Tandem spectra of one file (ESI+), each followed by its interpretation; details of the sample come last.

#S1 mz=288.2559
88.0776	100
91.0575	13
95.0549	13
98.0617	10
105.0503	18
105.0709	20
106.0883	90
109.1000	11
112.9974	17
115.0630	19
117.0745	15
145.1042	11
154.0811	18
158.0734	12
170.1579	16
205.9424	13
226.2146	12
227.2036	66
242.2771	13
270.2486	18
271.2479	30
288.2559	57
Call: Tentative composition C16H34NO3+. Much of the strong signal is not assigned to this ion. RT 195 s.

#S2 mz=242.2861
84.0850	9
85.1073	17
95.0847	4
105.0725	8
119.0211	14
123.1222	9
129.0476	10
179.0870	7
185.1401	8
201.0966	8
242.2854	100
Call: Tentative composition C16H36N+. This scan alone may not settle the call. RT 203 s.

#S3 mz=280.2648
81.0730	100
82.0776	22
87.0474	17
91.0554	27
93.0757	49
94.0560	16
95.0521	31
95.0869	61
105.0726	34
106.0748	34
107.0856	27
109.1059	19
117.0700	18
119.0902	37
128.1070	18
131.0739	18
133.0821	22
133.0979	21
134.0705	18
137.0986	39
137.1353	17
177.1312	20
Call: Ion formula C18H34NO+; adduct and structure open. This scan alone may not settle the call. Much of the strong signal is not assigned to this ion. RT 206 s.

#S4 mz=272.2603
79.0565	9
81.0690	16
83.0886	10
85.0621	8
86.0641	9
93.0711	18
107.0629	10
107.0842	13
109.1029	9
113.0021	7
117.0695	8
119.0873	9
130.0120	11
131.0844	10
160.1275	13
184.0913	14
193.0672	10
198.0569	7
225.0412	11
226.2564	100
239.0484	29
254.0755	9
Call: Ion formula C16H34NO2+; adduct and structure open. This scan alone may not settle the call. RT 190 s.

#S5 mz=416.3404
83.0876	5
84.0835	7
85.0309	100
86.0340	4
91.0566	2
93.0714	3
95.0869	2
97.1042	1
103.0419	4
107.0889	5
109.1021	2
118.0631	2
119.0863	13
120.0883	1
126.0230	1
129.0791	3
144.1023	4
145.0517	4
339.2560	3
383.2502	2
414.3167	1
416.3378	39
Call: Tentative composition C23H46NO5+. This scan alone may not settle the call. Much of the strong signal is not assigned to this ion. RT 193 s.

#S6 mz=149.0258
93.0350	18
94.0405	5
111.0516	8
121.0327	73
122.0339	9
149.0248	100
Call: Ranked ion formulas (unconfirmed): C5H9O3S+, score 0.21. RT 185 s.

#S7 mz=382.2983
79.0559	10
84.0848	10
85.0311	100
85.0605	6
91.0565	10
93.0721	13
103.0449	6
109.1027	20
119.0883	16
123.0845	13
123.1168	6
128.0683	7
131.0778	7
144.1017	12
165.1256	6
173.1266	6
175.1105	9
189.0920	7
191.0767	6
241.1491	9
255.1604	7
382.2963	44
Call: Tentative composition C22H40NO4+. Much of the strong signal is not assigned to this ion. RT 183 s.

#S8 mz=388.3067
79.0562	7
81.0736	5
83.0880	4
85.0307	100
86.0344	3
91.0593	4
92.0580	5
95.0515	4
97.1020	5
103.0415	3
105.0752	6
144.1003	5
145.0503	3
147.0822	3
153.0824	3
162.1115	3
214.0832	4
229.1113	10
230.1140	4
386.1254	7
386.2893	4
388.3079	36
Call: Tentative composition C21H42NO5+. Much of the strong signal is not assigned to this ion. RT 183 s.

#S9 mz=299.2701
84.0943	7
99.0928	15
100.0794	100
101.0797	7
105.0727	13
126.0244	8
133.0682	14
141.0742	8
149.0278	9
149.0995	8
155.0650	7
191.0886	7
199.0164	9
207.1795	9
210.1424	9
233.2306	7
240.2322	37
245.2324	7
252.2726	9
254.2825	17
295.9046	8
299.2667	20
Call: Tentative composition C17H35N2O2+. Much of the strong signal is not assigned to this ion. RT 202 s.

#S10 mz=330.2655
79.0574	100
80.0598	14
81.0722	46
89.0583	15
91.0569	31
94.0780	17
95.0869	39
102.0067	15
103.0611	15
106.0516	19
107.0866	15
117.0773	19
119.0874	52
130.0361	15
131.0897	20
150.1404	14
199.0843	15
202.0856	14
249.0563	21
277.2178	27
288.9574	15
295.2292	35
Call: Tentative composition C18H36NO4+. Much of the strong signal is not assigned to this ion. RT 198 s.

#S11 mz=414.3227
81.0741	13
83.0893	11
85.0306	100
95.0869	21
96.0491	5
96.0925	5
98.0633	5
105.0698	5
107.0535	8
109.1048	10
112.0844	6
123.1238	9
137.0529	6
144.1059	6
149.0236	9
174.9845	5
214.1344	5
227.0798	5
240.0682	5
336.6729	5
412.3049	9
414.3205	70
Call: Tentative composition C23H44NO5+. This scan alone may not settle the call. Much of the strong signal is not assigned to this ion. RT 189 s.

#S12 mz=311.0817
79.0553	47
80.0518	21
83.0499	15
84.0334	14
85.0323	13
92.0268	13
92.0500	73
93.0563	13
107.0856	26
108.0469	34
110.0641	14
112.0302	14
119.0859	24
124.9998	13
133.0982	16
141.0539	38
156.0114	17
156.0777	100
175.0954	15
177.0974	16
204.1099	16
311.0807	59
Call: [M+H]+ of C12H14N4O4S; best candidate, uncertain: Sulfadimethoxine, COc1cc(NS(=O)(=O)c2ccc(N)cc2)nc(OC)n1. Likely class: Benzene and substituted derivatives. RT 193 s.
Chance of each structure for C12H14N4O4S [M+H]+: Sulfadimethoxine, COc1cc(NS(=O)(=O)c2ccc(N)cc2)nc(OC)n1, p=0.58 | Sulfadoxine, COc1ncnc(NS(=O)(=O)c2ccc(N)cc2)c1OC, p=0.12 | sulphamoprine, COc1cc(OC)nc(NS(=O)(=O)c2ccc(N)cc2)n1, p=0.06 | something else, p=0.24
Assigned peaks: 79.0553 = C6H7+ | 83.0499 = C5H7O+ | 92.0500 = C6H6N+ | 93.0563 = C3H9O3+ | 107.0856 = C8H11+ | 108.0469 = C3H10NOS+ | 119.0859 = C9H11+ | 124.9998 = C4HN2O3+ | 141.0539 = C7H9O3+ | 156.0114 = C6H6NO2S+ | 156.0777 = C6H10N3O2+ | 311.0807 = precursor

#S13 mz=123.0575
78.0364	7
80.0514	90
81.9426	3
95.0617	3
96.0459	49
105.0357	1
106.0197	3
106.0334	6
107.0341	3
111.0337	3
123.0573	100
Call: Mass differences fit HCN to 96.0459, HNCO to 80.0514. Low-mass fragments fit 96.0459 C5H6NO+. RT 206 s.

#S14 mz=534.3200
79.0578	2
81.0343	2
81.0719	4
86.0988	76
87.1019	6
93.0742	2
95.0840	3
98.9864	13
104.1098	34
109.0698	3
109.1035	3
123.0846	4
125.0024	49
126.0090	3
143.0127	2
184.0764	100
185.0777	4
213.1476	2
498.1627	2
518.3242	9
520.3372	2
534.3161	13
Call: Tentatively the lipid PC 18:2 (C26H48NO8P, [M+H]+). RT 184 s.
Assigned peaks: 184.0764 = C12H10NO+ | 534.3161 = precursor

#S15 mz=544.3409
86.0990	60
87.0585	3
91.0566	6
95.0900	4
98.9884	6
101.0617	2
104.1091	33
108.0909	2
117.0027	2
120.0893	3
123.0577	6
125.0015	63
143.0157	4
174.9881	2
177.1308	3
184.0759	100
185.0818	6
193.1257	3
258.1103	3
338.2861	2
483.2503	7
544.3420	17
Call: Tentatively the lipid LPC 20:4 (C28H50NO7P, [M+H]+). This scan alone may not settle the call. RT 205 s.
Assigned peaks: 125.0015 = C2H6O4P+ | 184.0759 = C12H10NO+ | 544.3420 = precursor

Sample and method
Species: Mus musculus
Mass spectrometer: maXis
Material: heart tissue
Health: uninfected control
Study: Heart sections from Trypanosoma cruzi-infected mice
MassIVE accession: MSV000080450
